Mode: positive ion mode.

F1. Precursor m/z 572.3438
473.2763 [1.000](C25H37N4O5+ (C5H9NO lost)) 376.2245 [0.511] 474.2746 [0.401](C29H36N3O3+ (CH10N2O3 lost)) 279.1714 [0.232](C15H23N2O3+) 197.1311 [0.229] 245.1298 [0.180] 314.1812 [0.144](C13H24N5O4+) 342.1733 [0.135] 377.2260 [0.085] 246.1295 [0.075] 360.1882 [0.069](C14H26N5O6+) 294.1825 [0.066] 217.1394 [0.062] 344.9290 [0.059] 380.4402 [0.056] 276.9765 [0.052] 357.0339 [0.051] 475.2689 [0.050](C28H35N4O3+ (C2H11NO3 lost)) 312.9189 [0.046] 235.0406 [0.045] 305.1586 [0.045] 469.2460 [0.045] 270.0823 [0.044](C9H12N5O5+) 325.0956 [0.044] 347.8141 [0.044] 263.1396 [0.043](C14H19N2O3+) 280.1822 [0.043] 358.2199 [0.041]
Call: [M+H]+ of C30H45N5O6; a weak lead is CC(C)CC(NC(=O)C(Cc1ccccc1)NC(=O)C1CCCN1C(=O)C1CCCN1C(=O)C(N)C(C)C)C(=O)O or something close to it. Likely class: Polypeptides. A better scan would help confirm this. (p = 0.50). Elutes at 230 s.
Possible structures for C30H45N5O6 [M+H]+ (probability): CC(C)CC(NC(=O)C(Cc1ccccc1)NC(=O)C1CCCN1C(=O)C1CCCN1C(=O)C(N)C(C)C)C(=O)O 50%; CCC(C)C(NC(=O)C(Cc1ccccc1)NC(=O)C1CCCN1C(=O)C1CCCN1C(=O)C(N)C(C)C)C(=O)O (in silico) 4%; something else 46%

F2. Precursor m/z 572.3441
473.2774 [1.000] 376.2234 [0.449](C20H30N3O4+) 474.2800 [0.422] 217.1341 [0.274](C13H17N2O+) 279.1703 [0.219](C15H23N2O3+) 245.1326 [0.187](C19H17+) 197.1270 [0.164](C8H15N5O+•) 342.1796 [0.104](C19H24N3O3+) 294.1809 [0.097](C15H24N3O3+) 475.2809 [0.077] 377.2249 [0.056] 361.1948 [0.050] 360.1960 [0.046] 246.1330 [0.041] 459.0810 [0.039] 195.1148 [0.034] 169.1288 [0.033] 358.2113 [0.032] 355.1498 [0.031] 263.1357 [0.030]
Call: Best ion formula, uncertain: C30H46N5O6+. A better scan would help confirm this. (p = 0.69). Elutes at 231 s.

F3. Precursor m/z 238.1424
178.1228 [1.000](C11H16NO+ (C2H4O2 lost)) 238.1429 [0.151](C13H20NO3+ (precursor)) 179.1274 [0.101] 229.1207 [0.042] 167.9920 [0.033]
Call: Best ion formula, uncertain: C13H20NO3+. A better scan would help confirm this. (p = 0.65). Elutes at 299 s.

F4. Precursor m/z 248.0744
202.0677 [1.000](C12H12NS+ (CH2O2 lost)) 203.0735 [0.210] 188.0541 [0.205] 174.0346 [0.143] 230.0615 [0.116] 224.0854 [0.105] 231.0635 [0.105] 173.0316 [0.089] 175.1101 [0.079] 201.0554 [0.065] 192.0938 [0.059] 169.0867 [0.053] 190.0526 [0.051]
Call: Likely formula C13H13NO2S ([M+H]+, ion C13H14NO2S+). A better scan would help confirm this. (p = 0.87). Elutes at 307 s.
Possible structures for C13H13NO2S [M+H]+ (probability): 2-(4-methylquinolin-2-yl)sulfanylpropanoic acid, Cc1cc(SC(C)C(=O)O)nc2ccccc12 20%; something else 80%

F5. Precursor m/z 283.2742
254.2481 [1.000](C16H32NO+ (CH3N lost)) 240.2317 [0.857](C15H30NO+ (C2H5N lost)) 255.2481 [0.309] 214.2196 [0.236] 241.2361 [0.173] 267.1147 [0.127] 192.0839 [0.062] 223.1468 [0.058] 164.9838 [0.055] 236.0227 [0.049] 179.0589 [0.048] 238.1187 [0.044] 281.1727 [0.039] 197.0981 [0.034]
Call: Best ion formula, uncertain: C17H35N2O+. A better scan would help confirm this. (p = 0.89). Elutes at 325 s.

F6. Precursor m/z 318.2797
219.1750 [1.000](C15H23O+ (C6H13N lost)) 220.1784 [0.200] 221.0062 [0.135] 203.1451 [0.102] 187.1123 [0.092] 234.2644 [0.091] 287.2155 [0.091] 274.1714 [0.090] 271.2055 [0.088] 224.0222 [0.086] 219.1376 [0.085] 265.0519 [0.078] 242.1729 [0.070] 175.1562 [0.068] 189.1281 [0.052](C13H17O+) 257.0668 [0.048] 309.0576 [0.042]
Call: Best ion formula, uncertain: C21H36NO+. A better scan would help confirm this. (p = 0.86). Elutes at 326 s.

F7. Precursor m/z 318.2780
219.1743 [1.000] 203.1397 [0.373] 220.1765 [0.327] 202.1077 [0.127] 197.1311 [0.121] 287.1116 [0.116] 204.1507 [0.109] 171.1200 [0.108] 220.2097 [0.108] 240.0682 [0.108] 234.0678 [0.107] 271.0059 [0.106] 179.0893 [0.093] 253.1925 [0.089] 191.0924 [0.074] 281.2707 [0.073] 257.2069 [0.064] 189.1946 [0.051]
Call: Best ion formula, uncertain: C21H36NO+. A better scan would help confirm this. Much of the strong signal is not assigned to this ion. Elutes at 327 s.

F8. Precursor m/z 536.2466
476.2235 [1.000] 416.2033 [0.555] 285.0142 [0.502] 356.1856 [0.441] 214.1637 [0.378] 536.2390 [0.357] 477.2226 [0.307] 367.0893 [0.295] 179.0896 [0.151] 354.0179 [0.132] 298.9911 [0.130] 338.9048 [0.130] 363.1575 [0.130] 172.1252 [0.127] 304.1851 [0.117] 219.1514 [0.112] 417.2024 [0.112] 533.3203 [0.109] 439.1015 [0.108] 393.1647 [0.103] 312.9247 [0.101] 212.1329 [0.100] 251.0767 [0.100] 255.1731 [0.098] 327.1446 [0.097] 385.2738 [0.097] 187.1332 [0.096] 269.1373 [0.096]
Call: Best ion formula, uncertain: C25H39NNaO10+. A better scan would help confirm this. Elutes at 341 s.

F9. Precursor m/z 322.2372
232.1688 [1.000](C15H22NO+ (C4H10O2 lost)) 176.1074 [0.427](C11H14NO+) 202.1215 [0.305] 217.1490 [0.243] 204.1743 [0.240](C14H22N+) 290.2117 [0.221](C18H28NO2+ (CH4O lost)) 233.1739 [0.168] 174.0935 [0.089] 203.1248 [0.085] 177.1037 [0.079] 320.2466 [0.071] 216.1443 [0.069] 229.0697 [0.068] 200.1448 [0.060] 175.1043 [0.054] 173.1352 [0.052] 181.0754 [0.051] 189.1122 [0.050] 191.1408 [0.049] 234.1825 [0.049] 291.2083 [0.049] 288.1388 [0.046] 204.1497 [0.044] 176.1606 [0.043] 242.0416 [0.043] 188.1095 [0.039] 311.1491 [0.039] 269.1058 [0.036]
Call: Likely formula C19H31NO3 ([M+H]+, ion C19H32NO3+). (p = 0.77). Elutes at 344 s.

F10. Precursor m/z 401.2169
173.0814 [1.000](C8H13O4+) 273.1685 [0.366](C14H25O5+) 255.1558 [0.345] 274.1721 [0.156] 174.0909 [0.147] 259.1237 [0.147] 285.1168 [0.133] 348.1861 [0.120] 401.2177 [0.114](C20H33O8+ (precursor)) 233.9759 [0.104] 286.2194 [0.104] 211.1297 [0.097] 173.0308 [0.093] 173.0586 [0.090](C11H9O2+) 283.1184 [0.086](C14H19O6+) 174.9971 [0.084] 275.1078 [0.083] 257.1070 [0.081] 301.1807 [0.080](C19H25O3+) 216.0274 [0.077] 233.1505 [0.077] 225.1595 [0.074] 260.1379 [0.072] 323.1291 [0.072] 238.0676 [0.071] 256.1777 [0.069] 175.1469 [0.067] 229.1453 [0.066]
Call: Best ion formula, uncertain: C20H33O8+. (p = 0.54). Elutes at 353 s.

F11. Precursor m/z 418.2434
173.0815 [1.000](C8H13O4+) 401.2166 [0.833](C20H33O8+ (NH3 lost)) 255.1584 [0.423](C14H23O4+) 273.1702 [0.301](C14H25O5+) 402.2280 [0.149] 211.1297 [0.146] 256.1611 [0.063] 174.0885 [0.061] 193.1220 [0.055](C12H17O2+) 199.1286 [0.046] 271.1490 [0.044] 255.1062 [0.041](C9H19O8+) 227.2063 [0.038] 210.0671 [0.037] 335.0344 [0.037] 173.1627 [0.035] 300.1678 [0.035] 208.1181 [0.034] 274.1686 [0.034] 317.1222 [0.032] 300.0812 [0.031] 334.0438 [0.031]
Call: Likely formula C20H32O8 ([M+NH4]+, ion C20H36NO8+). (p = 0.86). Elutes at 353 s.

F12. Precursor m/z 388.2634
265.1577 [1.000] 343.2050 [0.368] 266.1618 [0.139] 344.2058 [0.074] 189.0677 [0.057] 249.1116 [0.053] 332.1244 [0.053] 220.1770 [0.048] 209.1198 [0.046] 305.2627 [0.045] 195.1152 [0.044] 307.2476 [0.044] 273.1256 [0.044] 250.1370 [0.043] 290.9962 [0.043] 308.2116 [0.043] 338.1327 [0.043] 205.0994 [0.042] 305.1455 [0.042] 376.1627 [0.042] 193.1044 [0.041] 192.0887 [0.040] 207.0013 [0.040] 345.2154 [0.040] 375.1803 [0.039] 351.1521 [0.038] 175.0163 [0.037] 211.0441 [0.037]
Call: Neutral losses: C2H7N to 343.2050. Ranked ion formulas (unconfirmed): C27H34NO+ 0.20. Elutes at 355 s.

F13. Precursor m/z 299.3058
268.2631 [1.000](C17H34NO+ (CH5N lost)) 269.2667 [0.174] 282.2789 [0.118](C18H36NO+ (NH3 lost)) 253.1935 [0.043] 283.2833 [0.038]
Call: Likely formula C18H38N2O ([M+H]+, ion C18H39N2O+). A better scan would help confirm this. (p = 0.76). Elutes at 356 s.

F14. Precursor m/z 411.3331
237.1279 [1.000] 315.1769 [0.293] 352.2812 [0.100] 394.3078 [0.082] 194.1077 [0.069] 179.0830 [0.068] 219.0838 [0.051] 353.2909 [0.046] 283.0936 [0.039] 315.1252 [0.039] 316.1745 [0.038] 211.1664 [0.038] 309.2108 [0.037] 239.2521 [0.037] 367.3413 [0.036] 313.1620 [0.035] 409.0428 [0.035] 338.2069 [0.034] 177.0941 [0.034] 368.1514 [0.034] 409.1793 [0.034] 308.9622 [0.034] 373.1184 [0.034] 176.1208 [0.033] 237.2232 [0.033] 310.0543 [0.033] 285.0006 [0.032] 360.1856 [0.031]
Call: Best ion formula, uncertain: C22H43N4O3+. A better scan would help confirm this. Much of the strong signal is not assigned to this ion. Elutes at 361 s.

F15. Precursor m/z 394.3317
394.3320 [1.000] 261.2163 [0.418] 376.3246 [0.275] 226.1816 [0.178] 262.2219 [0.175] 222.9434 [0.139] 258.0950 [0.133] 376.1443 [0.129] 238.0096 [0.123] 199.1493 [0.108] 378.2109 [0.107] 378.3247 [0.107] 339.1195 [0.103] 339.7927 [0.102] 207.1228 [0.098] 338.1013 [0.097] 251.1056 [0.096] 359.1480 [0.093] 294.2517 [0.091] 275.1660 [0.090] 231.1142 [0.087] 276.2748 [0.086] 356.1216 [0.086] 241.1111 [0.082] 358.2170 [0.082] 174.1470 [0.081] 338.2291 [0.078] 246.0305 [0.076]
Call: Best ion formula, uncertain: C24H44NO3+. Elutes at 361 s.

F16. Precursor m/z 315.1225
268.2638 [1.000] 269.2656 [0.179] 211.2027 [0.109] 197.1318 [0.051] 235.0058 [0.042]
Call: Best ion formula, uncertain: C18H19O5+. A better scan would help confirm this. Much of the strong signal is not assigned to this ion. Elutes at 363 s.

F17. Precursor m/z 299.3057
268.2628 [1.000](C17H34NO+ (CH5N lost)) 269.2668 [0.167] 282.2782 [0.123](C18H36NO+ (NH3 lost)) 225.0990 [0.089] 227.1117 [0.074] 268.2266 [0.071] 211.2092 [0.069] 218.1462 [0.060] 199.1497 [0.059] 240.2359 [0.059] 207.1275 [0.056] 255.2084 [0.055] 229.1204 [0.050] 268.9153 [0.047] 218.9397 [0.044] 261.0349 [0.043] 273.0821 [0.043] 256.0935 [0.042] 205.0970 [0.038] 253.1965 [0.038] 228.1078 [0.037]
Call: Likely formula C18H38N2O ([M+H]+, ion C18H39N2O+). A better scan would help confirm this. (p = 0.76). Elutes at 364 s.

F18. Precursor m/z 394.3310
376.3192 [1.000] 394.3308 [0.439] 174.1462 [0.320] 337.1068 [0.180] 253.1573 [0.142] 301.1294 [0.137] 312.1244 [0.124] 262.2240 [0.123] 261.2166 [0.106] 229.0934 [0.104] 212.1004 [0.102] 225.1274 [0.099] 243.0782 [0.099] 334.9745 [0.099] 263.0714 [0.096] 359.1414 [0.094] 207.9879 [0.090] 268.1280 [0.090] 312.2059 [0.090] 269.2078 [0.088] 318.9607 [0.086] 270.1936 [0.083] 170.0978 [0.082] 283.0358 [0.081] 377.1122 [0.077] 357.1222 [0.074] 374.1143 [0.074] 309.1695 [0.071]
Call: Ion formula C24H44NO3+; adduct and structure open. Elutes at 364 s.

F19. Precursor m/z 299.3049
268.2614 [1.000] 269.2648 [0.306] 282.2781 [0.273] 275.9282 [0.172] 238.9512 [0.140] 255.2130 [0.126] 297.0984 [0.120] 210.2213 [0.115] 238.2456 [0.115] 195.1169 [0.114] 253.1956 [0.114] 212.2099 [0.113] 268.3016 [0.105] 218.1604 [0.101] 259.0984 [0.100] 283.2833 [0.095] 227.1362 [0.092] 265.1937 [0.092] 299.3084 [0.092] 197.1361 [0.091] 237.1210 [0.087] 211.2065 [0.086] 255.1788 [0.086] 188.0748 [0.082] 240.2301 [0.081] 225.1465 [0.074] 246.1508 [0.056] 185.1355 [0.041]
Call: Likely formula C18H38N2O ([M+H]+, ion C18H39N2O+). Elutes at 366 s.

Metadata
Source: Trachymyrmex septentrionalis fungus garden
Instrument: maXis
Material: fungus garden
Method: C18 reversed phase, ESI, maXis Q-TOF
Extract: dichloromethane/methanol
Data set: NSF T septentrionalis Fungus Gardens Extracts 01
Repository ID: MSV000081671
